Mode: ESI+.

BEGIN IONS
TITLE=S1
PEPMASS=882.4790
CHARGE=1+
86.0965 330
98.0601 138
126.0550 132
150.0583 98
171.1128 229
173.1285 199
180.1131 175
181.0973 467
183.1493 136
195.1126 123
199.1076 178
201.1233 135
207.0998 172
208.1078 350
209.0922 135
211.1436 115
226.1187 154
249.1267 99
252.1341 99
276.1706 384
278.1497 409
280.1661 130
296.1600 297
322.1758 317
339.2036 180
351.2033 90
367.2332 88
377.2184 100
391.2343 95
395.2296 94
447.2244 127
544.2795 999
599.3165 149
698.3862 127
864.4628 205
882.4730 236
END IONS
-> Fragments with one fitting formula: 173.1285 C8H17N2O2+, 171.1128 C8H15N2O2+, 126.0550 C6H8NO2+, 98.0601 C5H8NO+, 86.0965 C5H12N+. Retention 2.5 min.

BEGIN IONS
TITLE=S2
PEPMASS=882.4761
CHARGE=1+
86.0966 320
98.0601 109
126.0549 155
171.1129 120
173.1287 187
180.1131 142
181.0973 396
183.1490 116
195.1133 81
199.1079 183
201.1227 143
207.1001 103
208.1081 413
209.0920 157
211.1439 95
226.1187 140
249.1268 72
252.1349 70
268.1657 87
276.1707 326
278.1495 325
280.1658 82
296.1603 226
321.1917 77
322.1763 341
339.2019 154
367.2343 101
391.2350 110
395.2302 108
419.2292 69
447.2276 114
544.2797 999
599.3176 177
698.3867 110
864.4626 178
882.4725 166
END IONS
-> Fragments with one fitting formula: 173.1287 C8H17N2O2+, 171.1129 C8H15N2O2+, 126.0549 C6H8NO2+, 98.0601 C5H8NO+, 86.0966 C5H12N+. Retention 2.6 min.

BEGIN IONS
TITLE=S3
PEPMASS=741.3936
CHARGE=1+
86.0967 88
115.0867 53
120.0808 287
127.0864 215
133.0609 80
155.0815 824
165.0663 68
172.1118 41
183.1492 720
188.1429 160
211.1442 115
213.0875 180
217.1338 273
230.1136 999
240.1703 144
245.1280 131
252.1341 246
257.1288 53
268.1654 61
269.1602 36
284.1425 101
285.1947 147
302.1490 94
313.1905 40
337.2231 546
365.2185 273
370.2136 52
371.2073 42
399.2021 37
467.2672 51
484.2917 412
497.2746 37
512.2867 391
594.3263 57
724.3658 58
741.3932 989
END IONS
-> Ion C36H53N8O9+, likely [M+H]+ of C36H52N8O9; structure open. Retention 2.6 min.
Peak formulas, by exact mass: 86.0967 = C5H12N+ | 115.0867 = C5H11N2O+ | 120.0808 = C8H10N+ | 127.0864 = C6H11N2O+ | 133.0609 = C4H9N2O3+ | 155.0815 = C7H11N2O2+ | 165.0663 = C8H9N2O2+ | 172.1118 = C12H14N+ | 183.1492 = C10H19N2O+ | 188.1429 = C13H18N+ | 211.1442 = C11H19N2O2+ | 217.1338 = C13H17N2O+ | 230.1136 = C9H16N3O4+ | 240.1703 = C12H22N3O2+ | 245.1280 = C14H17N2O2+ | 252.1341 = C12H18N3O3+ | 257.1288 = C15H17N2O2+ | 268.1654 = C13H22N3O3+ | 284.1425 = C21H18N+ | 302.1490 = C16H20N3O3+ | 370.2136 = C21H28N3O3+ | 724.3658 = C36H50N7O9+ loss of NH3 | 741.3932 = C36H53N8O9+ precursor
Chance of each structure for C36H52N8O9 [M+H]+: CCC(C)C(NC(=O)C1CCCN1C(=O)CNC(=O)C1CCCN1C(=O)C(N)Cc1ccccc1)C(=O)N1CCCC1C(=O)NC(CC(N)=O)C(=O)O 47% | something else 53%

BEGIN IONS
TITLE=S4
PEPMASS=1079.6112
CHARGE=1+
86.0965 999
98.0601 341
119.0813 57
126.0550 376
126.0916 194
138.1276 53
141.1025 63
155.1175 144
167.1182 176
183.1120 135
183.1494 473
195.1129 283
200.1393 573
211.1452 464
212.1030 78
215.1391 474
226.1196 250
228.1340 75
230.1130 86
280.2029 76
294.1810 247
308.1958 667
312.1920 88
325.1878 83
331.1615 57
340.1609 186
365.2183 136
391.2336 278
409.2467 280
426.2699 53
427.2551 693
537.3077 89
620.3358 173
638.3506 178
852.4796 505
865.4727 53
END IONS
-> [M+H]+ of C49H82N12O15; a weak lead is CCC(C)C(NC(=O)C(N)CC(N)=O)C(=O)N1CCCC1C(=O)N1CCCC1C(=O)NC(CC(C)C)C(=O)NC(C(=O)NC(CCC(N)=O)C(=O)NC(C(=O)N1CCCC1C(=O)NC(C(=O)O)C(C)C)C(C)O)C(C)O or something close to it. Retention 2.6 min.
Peak formulas, by exact mass: 86.0965 = C5H12N+ | 98.0601 = C5H8NO+ | 119.0813 = C4H11N2O2+ | 126.0550 = C6H8NO2+ | 126.0916 = C7H12NO+ | 138.1276 = C9H16N+ | 141.1025 = C7H13N2O+ | 155.1175 = C8H15N2O+ | 167.1182 = C9H15N2O+ | 183.1120 = C9H15N2O2+ | 183.1494 = C10H19N2O+ | 195.1129 = C10H15N2O2+ | 200.1393 = C9H18N3O2+ | 212.1030 = C9H14N3O3+ | 215.1391 = C10H19N2O3+ | 228.1340 = C10H18N3O3+ | 230.1130 = C9H16N3O4+ | 280.2029 = C15H26N3O2+ | 294.1810 = C15H24N3O3+ | 409.2467 = C21H29N8O+

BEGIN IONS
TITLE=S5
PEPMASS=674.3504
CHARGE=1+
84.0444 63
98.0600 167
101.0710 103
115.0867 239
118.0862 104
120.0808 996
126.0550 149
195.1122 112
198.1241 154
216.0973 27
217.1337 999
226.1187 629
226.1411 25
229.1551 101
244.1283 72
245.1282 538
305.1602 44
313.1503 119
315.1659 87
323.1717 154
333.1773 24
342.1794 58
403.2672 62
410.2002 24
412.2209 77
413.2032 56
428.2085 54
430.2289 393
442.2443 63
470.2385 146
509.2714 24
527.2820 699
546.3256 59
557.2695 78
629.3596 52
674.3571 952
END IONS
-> Ranked ion formulas (unconfirmed): C32H48N7O9+, score 0.11. Fragments with one fitting formula: 126.0550 C6H8NO2+, 120.0808 C8H10N+, 118.0862 C5H12NO2+, 115.0867 C5H11N2O+, 101.0710 C4H9N2O+, 98.0600 C5H8NO+, 84.0444 C4H6NO+. Retention 2.6 min.

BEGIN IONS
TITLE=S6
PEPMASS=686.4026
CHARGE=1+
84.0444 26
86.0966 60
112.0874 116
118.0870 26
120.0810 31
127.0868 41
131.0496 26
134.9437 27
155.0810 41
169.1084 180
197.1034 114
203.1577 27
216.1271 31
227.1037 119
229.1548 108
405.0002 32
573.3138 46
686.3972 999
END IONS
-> Fragments with one fitting formula: 169.1084 C7H13N4O+, 127.0868 C6H11N2O+, 120.0810 C8H10N+, 118.0870 C5H12NO2+, 86.0966 C5H12N+, 84.0444 C4H6NO+. Retention 2.6 min.

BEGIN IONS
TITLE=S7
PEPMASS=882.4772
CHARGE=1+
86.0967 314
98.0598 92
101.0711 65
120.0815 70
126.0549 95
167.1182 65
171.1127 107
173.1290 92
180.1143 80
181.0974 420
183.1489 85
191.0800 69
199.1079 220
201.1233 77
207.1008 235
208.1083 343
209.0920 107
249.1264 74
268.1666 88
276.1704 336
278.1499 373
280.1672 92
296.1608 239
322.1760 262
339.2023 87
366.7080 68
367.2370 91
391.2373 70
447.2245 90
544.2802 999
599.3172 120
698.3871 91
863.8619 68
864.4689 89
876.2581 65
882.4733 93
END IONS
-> Fragments with one fitting formula: 171.1127 C8H15N2O2+, 167.1182 C9H15N2O+, 126.0549 C6H8NO2+, 120.0815 C8H10N+, 101.0711 C4H9N2O+, 86.0967 C5H12N+. Retention 2.7 min.

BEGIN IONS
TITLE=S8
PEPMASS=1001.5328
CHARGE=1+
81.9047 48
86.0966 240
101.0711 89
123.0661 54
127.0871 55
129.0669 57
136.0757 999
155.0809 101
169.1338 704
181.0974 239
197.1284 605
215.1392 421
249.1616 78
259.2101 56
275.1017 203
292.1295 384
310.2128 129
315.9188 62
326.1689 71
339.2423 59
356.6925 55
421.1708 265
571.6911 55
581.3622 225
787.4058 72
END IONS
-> [M+H]+ of C47H72N10O14; a weak lead is CC(C)CC(NC(=O)C(NC(=O)C1CCCN1C(=O)C(CCC(=O)O)NC(=O)C(CCC(N)=O)NC(=O)C(N)Cc1ccc(O)cc1)C(C)C)C(=O)NCC(=O)N1CCCC1C(=O)NC(C(=O)O)C(C)C or something close to it. Likely class: Carboxylic acids and derivatives. Retention 2.7 min.
Peak formulas, by exact mass: 86.0966 = C5H12N+ | 101.0711 = C4H9N2O+ | 127.0871 = C6H11N2O+ | 136.0757 = C8H10NO+ | 155.0809 = C7H11N2O2+ | 169.1338 = C9H17N2O+ | 181.0974 = C9H13N2O2+ | 197.1284 = C10H17N2O2+ | 215.1392 = C10H19N2O3+ | 275.1017 = C14H15N2O4+ | 310.2128 = C16H28N3O3+ | 326.1689 = C11H20N9O3+ | 339.2423 = C22H31N2O+
Chance of each structure for C47H72N10O14 [M+H]+: CC(C)CC(NC(=O)C(NC(=O)C1CCCN1C(=O)C(CCC(=O)O)NC(=O)C(CCC(N)=O)NC(=O)C(N)Cc1ccc(O)cc1)C(C)C)C(=O)NCC(=O)N1CCCC1C(=O)NC(C(=O)O)C(C)C 70% | something else 30%

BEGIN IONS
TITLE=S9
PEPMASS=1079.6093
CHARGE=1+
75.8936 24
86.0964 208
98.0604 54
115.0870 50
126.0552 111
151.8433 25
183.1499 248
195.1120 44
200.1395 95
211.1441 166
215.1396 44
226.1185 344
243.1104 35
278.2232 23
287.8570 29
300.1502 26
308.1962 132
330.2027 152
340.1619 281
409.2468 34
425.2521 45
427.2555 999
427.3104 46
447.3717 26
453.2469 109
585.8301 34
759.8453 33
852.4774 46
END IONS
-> Ion formula probably C49H83N12O15+. Retention 2.7 min.
Peak formulas, by exact mass: 86.0964 = C5H12N+ | 98.0604 = C5H8NO+ | 115.0870 = C5H11N2O+ | 126.0552 = C6H8NO2+ | 183.1499 = C10H19N2O+ | 195.1120 = C10H15N2O2+ | 200.1395 = C9H18N3O2+ | 211.1441 = C11H19N2O2+ | 215.1396 = C10H19N2O3+ | 226.1185 = C10H16N3O3+ | 308.1962 = C16H26N3O3+

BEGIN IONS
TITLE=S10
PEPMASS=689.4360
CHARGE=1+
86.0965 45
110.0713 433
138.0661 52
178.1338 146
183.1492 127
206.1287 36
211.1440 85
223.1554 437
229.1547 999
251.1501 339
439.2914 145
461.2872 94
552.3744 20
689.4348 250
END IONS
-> [M+H]+ of C34H56N8O7; a weak lead is CC(C)CC(NC(=O)C1CCCN1C(=O)C(CC(C)C)NC(=O)C1CCCN1C(=O)C(CC(C)C)NC(=O)C(N)Cc1cnc[nH]1)C(=O)O or something close to it. Retention 2.7 min.
Peak formulas, by exact mass: 86.0965 = C5H12N+ | 110.0713 = C5H8N3+ | 138.0661 = C6H8N3O+ | 178.1338 = C10H16N3+ | 183.1492 = C10H19N2O+ | 211.1440 = C11H19N2O2+ | 223.1554 = C11H19N4O+ | 229.1547 = C11H21N2O3+ | 251.1501 = C12H19N4O2+ | 461.2872 = C23H37N6O4+ | 689.4348 = C34H57N8O7+ precursor
Chance of each structure for C34H56N8O7 [M+H]+: CC(C)CC(NC(=O)C1CCCN1C(=O)C(CC(C)C)NC(=O)C1CCCN1C(=O)C(CC(C)C)NC(=O)C(N)Cc1cnc[nH]1)C(=O)O 31% | CC(C)CC(N)C(=O)NC(Cc1cnc[nH]1)C(=O)NC(CC(C)C)C(=O)N1CCCC1C(=O)NC(CC(C)C)C(=O)N1CCCC1C(=O)O 4% | something else 65%

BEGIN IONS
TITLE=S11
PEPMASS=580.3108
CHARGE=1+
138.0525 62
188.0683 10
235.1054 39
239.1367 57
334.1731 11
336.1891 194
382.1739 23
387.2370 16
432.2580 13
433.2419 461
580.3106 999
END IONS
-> [M+Na]+ of C29H43N5O6; probably CC(C)C(N)C(=O)NC(C(=O)N1CCCC1C(=O)N1CCCC1C(=O)NC(Cc1ccccc1)C(=O)O)C(C)C or a near isomer. Likely class: Polypeptides. Retention 2.7 min.
Peak formulas, by exact mass: 138.0525 = C5H9NNaO2+ | 235.1054 = C10H16N2NaO3+ | 239.1367 = C10H20N2NaO3+ | 433.2419 = C20H34N4NaO5+ loss of C9H9NO | 580.3106 = C29H43N5NaO6+ precursor
Chance of each structure for C29H43N5O6 [M+Na]+: CC(C)C(N)C(=O)NC(C(=O)N1CCCC1C(=O)N1CCCC1C(=O)NC(Cc1ccccc1)C(=O)O)C(C)C 78% | something else 22%

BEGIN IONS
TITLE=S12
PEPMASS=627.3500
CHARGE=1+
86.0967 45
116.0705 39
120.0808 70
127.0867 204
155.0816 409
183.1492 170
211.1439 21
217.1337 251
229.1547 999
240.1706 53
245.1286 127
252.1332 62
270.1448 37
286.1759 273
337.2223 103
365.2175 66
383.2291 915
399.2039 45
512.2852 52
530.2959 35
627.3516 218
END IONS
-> [M+H]+ of C32H46N6O7; probably Isoleucine, L-prolyl-phenylalanyl-prolylglycyl-prolyl-, CCC(C)C(NC(=O)C1CCCN1C(=O)CNC(=O)C1CCCN1C(=O)C(Cc1ccccc1)NC(=O)C1CCCN1)C(=O)O or a near isomer. Likely class: Polypeptides. Retention 2.7 min.
Peak formulas, by exact mass: 86.0967 = C5H12N+ | 120.0808 = C8H10N+ | 127.0867 = C6H11N2O+ | 155.0816 = C7H11N2O2+ | 183.1492 = C10H19N2O+ | 217.1337 = C13H17N2O+ | 229.1547 = C11H21N2O3+ | 240.1706 = C12H22N3O2+ | 245.1286 = C14H17N2O2+ | 286.1759 = C13H24N3O4+ | 365.2175 = C18H29N4O4+ | 383.2291 = C18H31N4O5+ | 399.2039 = C21H27N4O4+ | 512.2852 = C27H38N5O5+ loss of C5H9NO2 | 627.3516 = C32H47N6O7+ precursor
Chance of each structure for C32H46N6O7 [M+H]+: Isoleucine, L-prolyl-phenylalanyl-prolylglycyl-prolyl-, CCC(C)C(NC(=O)C1CCCN1C(=O)CNC(=O)C1CCCN1C(=O)C(Cc1ccccc1)NC(=O)C1CCCN1)C(=O)O 72% | CC(C)CC(NC(=O)C1CCCN1C(=O)CNC(=O)C1CCCN1C(=O)C(Cc1ccccc1)NC(=O)C1CCCN1)C(=O)O (in silico) 3% | something else 25%

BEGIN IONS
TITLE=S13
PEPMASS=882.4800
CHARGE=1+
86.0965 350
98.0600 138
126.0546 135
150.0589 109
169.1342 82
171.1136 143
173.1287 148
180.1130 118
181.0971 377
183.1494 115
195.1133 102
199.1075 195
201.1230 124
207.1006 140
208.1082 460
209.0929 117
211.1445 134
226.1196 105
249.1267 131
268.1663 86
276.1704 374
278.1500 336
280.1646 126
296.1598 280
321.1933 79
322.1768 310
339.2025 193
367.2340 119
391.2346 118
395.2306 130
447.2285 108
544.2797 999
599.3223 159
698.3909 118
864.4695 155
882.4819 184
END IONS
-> Losses from the precursor: H2O to 864.4695. Fragments with one fitting formula: 173.1287 C8H17N2O2+, 169.1342 C9H17N2O+, 98.0600 C5H8NO+, 86.0965 C5H12N+. Retention 2.8 min.

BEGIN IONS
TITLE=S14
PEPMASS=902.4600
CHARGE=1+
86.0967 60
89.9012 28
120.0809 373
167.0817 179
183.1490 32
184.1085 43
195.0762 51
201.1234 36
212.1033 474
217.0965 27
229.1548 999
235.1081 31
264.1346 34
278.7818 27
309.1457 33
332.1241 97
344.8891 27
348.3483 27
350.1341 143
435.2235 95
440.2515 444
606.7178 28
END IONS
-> Ion formula probably C42H64N9O13+. Retention 2.8 min.
Peak formulas, by exact mass: 86.0967 = C5H12N+ | 120.0809 = C8H10N+ | 167.0817 = C8H11N2O2+ | 184.1085 = C8H14N3O2+ | 195.0762 = C9H11N2O3+ | 212.1033 = C9H14N3O3+ | 229.1548 = C11H21N2O3+ | 350.1341 = C16H20N3O6+

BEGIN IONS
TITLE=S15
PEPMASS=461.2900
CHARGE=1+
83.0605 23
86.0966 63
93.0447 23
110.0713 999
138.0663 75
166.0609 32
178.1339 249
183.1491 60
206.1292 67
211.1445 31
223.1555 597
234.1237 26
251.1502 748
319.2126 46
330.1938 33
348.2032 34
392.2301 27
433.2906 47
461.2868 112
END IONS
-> Fragments with one fitting formula: 138.0663 C6H8N3O+, 110.0713 C5H8N3+, 86.0966 C5H12N+. Retention 2.8 min.

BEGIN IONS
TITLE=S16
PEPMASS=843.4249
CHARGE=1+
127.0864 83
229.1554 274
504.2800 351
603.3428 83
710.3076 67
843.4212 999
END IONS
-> Ion C38H60N8NaO12+, likely [M+Na]+ of C38H60N8O12; structure open. Likely class: Polypeptides. This ion alone may not settle the call. Retention 2.8 min.
Peak formulas, by exact mass: 127.0864 = C6H11N2O+ | 843.4212 = C38H60N8NaO12+ precursor

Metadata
Organisms in the study include: Pseudomonas, Bacillus
Instrument: Q Exactive
Run details: medium: LB agar; time: 24 h
Study: Pseud Bac timecourse 2
